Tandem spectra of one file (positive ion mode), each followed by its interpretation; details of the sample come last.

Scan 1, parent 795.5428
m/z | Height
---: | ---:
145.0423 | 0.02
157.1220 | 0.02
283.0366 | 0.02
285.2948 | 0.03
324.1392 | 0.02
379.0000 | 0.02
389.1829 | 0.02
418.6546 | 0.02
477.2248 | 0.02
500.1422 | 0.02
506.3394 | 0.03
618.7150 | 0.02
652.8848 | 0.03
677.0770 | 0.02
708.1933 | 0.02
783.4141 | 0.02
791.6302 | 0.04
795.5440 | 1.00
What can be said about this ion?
Ion formula probably C39H80NaO14+. This ion alone may not settle the call. tR 340 s.

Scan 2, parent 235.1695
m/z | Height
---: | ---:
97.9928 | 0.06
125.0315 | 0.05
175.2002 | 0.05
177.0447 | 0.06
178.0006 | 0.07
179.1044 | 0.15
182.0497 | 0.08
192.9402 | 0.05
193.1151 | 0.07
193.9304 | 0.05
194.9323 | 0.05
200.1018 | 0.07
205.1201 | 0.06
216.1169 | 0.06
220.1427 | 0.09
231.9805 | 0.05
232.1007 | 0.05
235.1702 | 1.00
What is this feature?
Ion formula probably C15H23O2+. A better scan would help confirm this. tR 345 s.

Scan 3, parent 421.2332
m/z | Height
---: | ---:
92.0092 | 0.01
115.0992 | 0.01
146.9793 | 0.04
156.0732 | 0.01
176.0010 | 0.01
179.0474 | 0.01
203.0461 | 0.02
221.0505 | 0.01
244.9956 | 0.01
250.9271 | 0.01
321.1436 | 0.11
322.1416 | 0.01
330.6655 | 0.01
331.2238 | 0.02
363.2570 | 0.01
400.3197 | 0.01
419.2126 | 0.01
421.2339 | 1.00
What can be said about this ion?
Tentatively Tri(butoxyethyl)phosphate, CCCCOCCOP(=O)(OCCOCCCC)OCCOCCCC (C18H39O7P, [M+Na]+). tR 358 s.

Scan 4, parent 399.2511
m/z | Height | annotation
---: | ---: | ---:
83.0842 | 0.16 | 
85.0306 | 0.13 | 
101.0966 | 0.31 | C6H13O+
149.0239 | 0.07 | 
199.0751 | 0.65 | 
200.0636 | 0.08 | 
200.0809 | 0.11 | 
225.0940 | 0.08 | 
243.1008 | 0.10 | C8H20O6P+
298.0961 | 0.09 | 
299.1628 | 1.00 | C12H28O6P+
325.9906 | 0.07 | 
327.9445 | 0.08 | 
330.9095 | 0.07 | 
356.9506 | 0.07 | 
375.9544 | 0.10 | 
382.0137 | 0.09 | 
399.2508 | 0.85 | C18H40O7P+ (precursor)
What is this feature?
Tentatively Tri(butoxyethyl)phosphate, CCCCOCCOP(=O)(OCCOCCCC)OCCOCCCC (C18H39O7P, [M+H]+). tR 358 s.
Ranked candidates for C18H39O7P [M+H]+: Tri(butoxyethyl)phosphate, CCCCOCCOP(=O)(OCCOCCCC)OCCOCCCC (0.68) | tris[1-(2-methylpropoxy)ethyl] phosphate, CC(C)COC(C)OP(=O)(OC(C)OCC(C)C)OC(C)OCC(C)C (0.08) | something else (0.24)

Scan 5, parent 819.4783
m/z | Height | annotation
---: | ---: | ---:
104.1075 | 0.07 | 
184.0684 | 0.11 | 
198.0792 | 0.07 | 
214.1571 | 0.06 | 
284.9663 | 0.07 | 
374.2179 | 0.08 | 
384.1869 | 0.06 | 
385.2831 | 0.09 | C20H43NaO3P+
411.7485 | 0.08 | 
421.2320 | 1.00 | 
422.2322 | 0.22 | 
423.2441 | 0.07 | 
454.1344 | 0.07 | 
491.0412 | 0.12 | 
637.6987 | 0.08 | 
697.9872 | 0.07 | 
703.2479 | 0.08 | 
817.0662 | 0.10 | 
Identity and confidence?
Composition C36H78NaO14P2+; not identified further. A better scan would help confirm this. tR 358 s.

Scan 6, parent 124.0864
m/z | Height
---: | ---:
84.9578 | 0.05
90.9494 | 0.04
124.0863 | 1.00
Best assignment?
Ion formula probably C6H10N3+. A better scan would help confirm this. tR 362 s.

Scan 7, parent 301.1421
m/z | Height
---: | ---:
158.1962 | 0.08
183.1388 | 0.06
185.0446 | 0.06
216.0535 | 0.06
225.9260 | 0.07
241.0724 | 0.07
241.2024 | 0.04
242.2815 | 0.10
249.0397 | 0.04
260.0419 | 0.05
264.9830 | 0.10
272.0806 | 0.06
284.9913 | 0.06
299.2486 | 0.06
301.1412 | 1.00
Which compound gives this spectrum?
Ion formula probably C16H22NaO4+. A better scan would help confirm this. tR 365 s.

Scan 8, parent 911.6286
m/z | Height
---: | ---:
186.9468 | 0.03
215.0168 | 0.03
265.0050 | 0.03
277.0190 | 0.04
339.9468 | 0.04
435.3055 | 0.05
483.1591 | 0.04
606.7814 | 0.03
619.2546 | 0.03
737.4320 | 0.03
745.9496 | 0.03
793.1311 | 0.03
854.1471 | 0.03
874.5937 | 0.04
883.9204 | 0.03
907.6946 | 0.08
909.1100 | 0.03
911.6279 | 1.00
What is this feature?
Composition C45H92NaO16+; not identified further. This ion alone may not settle the call. tR 372 s.

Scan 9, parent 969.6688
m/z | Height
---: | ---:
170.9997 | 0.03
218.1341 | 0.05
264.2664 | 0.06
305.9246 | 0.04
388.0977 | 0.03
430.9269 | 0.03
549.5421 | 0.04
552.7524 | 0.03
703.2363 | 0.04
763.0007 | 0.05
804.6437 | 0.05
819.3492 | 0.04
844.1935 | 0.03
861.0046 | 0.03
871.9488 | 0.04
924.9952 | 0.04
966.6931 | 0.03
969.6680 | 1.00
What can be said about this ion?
Ion formula probably C48H98NaO17+. This ion alone may not settle the call. tR 386 s.

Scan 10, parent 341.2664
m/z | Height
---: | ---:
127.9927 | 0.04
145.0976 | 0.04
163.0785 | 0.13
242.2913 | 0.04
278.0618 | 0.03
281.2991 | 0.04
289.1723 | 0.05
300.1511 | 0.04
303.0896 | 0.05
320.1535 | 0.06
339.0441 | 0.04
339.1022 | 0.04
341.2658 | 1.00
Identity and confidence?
Ion formula probably C20H37O4+. A better scan would help confirm this. tR 390 s.

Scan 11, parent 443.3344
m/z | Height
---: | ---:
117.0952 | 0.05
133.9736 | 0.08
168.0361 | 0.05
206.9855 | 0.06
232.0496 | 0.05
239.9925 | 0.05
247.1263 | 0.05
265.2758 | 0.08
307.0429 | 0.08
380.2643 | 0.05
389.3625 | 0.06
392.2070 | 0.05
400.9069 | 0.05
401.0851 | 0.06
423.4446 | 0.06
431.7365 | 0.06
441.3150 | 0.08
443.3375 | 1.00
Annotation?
Ion formula probably C23H48NaO6+. This ion alone may not settle the call. tR 393 s.

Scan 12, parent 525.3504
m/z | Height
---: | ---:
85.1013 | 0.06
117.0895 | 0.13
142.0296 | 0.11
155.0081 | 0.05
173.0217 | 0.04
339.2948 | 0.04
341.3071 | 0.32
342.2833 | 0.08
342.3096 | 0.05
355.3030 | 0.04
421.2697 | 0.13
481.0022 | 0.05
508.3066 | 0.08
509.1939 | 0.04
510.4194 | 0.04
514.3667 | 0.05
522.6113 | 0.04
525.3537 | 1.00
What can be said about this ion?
Fragments with one fitting formula: 85.1013 C6H13+. tR 398 s.

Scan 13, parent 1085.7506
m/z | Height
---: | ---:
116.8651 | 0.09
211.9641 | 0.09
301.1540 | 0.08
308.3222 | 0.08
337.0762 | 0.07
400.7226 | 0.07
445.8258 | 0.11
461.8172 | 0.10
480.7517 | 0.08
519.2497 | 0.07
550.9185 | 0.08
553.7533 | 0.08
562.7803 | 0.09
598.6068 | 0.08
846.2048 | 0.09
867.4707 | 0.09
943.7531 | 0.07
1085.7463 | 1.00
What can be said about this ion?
Composition C54H110NaO19+; not identified further. This ion alone may not settle the call. tR 412 s.

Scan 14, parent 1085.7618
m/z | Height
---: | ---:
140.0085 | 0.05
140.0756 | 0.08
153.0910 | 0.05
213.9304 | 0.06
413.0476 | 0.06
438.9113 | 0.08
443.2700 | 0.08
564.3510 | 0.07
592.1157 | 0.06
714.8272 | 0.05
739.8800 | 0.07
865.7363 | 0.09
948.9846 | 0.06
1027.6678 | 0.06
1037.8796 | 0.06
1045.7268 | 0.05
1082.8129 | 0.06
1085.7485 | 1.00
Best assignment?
Ion formula probably C54H110NaO19+. This ion alone may not settle the call. tR 413 s.

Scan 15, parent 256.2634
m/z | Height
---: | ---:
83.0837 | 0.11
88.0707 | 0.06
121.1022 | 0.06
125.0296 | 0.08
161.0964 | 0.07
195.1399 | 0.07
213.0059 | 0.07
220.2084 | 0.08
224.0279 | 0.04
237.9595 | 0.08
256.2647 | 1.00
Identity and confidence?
Ion formula probably C16H34NO+. A better scan would help confirm this. tR 416 s.

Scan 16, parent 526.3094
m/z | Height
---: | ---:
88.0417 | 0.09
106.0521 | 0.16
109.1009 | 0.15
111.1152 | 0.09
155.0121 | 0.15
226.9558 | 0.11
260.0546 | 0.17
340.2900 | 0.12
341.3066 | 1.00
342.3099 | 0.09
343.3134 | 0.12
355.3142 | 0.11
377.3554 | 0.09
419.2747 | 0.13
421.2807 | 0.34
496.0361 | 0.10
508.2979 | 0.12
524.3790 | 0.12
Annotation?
Precursor loses H2O to 508.2979. Fragments with one fitting formula: 109.1009 C8H13+. tR 417 s.

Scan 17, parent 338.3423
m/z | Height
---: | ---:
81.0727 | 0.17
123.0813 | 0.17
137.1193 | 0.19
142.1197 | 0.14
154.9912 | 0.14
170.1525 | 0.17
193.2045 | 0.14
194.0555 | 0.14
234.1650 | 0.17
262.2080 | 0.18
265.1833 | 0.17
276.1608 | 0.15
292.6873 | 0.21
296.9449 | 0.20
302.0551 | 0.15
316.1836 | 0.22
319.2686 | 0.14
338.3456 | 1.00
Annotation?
Composition C22H44NO+; not identified further. A better scan would help confirm this. tR 419 s.

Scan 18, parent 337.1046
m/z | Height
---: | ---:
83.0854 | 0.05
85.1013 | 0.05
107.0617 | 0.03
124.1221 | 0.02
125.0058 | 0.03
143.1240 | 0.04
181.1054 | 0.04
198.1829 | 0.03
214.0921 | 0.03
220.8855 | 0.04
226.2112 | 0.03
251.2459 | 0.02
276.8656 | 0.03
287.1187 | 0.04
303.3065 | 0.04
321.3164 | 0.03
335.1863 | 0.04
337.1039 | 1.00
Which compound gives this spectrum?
Ion formula probably C18H18NaO5+. A better scan would help confirm this. tR 421 s.

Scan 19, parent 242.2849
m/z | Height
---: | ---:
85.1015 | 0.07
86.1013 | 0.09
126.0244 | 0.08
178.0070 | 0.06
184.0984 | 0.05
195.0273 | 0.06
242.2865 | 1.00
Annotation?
Composition C16H36N+; not identified further. tR 421 s.

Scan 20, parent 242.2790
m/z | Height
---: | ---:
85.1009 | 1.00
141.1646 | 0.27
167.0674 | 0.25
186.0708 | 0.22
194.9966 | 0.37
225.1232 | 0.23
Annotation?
Not annotated. tR 444 s.

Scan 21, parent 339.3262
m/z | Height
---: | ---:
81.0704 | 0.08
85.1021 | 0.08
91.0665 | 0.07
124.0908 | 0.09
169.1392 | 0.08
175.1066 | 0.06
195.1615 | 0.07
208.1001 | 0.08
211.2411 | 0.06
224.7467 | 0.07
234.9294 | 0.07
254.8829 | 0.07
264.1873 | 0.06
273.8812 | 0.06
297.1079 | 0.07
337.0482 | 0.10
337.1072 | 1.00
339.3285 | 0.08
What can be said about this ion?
Ion formula probably C22H43O2+. Much of the strong signal is not assigned to this ion. tR 446 s.

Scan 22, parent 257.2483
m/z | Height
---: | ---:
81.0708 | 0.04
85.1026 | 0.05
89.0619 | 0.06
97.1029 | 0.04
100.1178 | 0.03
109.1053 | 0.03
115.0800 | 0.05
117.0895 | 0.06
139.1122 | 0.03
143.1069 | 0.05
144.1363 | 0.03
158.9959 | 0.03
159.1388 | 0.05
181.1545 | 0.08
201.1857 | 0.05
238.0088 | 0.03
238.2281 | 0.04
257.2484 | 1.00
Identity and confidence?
Ion formula probably C16H33O2+. tR 449 s.

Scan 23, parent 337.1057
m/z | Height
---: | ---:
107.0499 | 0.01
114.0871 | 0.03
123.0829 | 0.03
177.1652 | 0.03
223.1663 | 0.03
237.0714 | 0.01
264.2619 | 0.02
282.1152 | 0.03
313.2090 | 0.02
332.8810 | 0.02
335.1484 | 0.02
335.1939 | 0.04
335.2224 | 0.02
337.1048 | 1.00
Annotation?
Ion formula probably C18H18NaO5+. This ion alone may not settle the call. tR 449 s.

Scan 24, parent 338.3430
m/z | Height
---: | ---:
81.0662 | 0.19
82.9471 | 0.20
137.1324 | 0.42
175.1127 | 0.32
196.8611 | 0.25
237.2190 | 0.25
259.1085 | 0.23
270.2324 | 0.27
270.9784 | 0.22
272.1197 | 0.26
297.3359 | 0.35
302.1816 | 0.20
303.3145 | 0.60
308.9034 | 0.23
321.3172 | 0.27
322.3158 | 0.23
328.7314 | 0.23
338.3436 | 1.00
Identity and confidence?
Ion formula probably C22H44NO+. A better scan would help confirm this. tR 455 s.

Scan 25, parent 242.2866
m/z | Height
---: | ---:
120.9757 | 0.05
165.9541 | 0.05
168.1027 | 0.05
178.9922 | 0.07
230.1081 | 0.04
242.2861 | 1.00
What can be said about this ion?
Ion formula probably C16H36N+. A better scan would help confirm this. tR 455 s.

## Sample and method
Mass spectrometer: impact
Method: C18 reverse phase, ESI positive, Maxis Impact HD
Run type: blank
Dataset: Malawi Legume Study
